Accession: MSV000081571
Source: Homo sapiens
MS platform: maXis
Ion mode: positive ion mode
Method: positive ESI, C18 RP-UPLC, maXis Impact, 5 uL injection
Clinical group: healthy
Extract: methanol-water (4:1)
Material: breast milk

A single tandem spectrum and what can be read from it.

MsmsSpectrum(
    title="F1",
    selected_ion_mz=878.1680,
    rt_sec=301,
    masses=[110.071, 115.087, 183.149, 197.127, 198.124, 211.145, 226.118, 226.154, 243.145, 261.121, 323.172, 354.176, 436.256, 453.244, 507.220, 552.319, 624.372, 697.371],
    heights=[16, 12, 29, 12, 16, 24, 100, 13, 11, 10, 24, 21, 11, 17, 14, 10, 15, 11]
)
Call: Low-mass fragments fit 115.087 C5H11N2O+, 110.071 C5H8N3+. No confident formula. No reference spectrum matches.
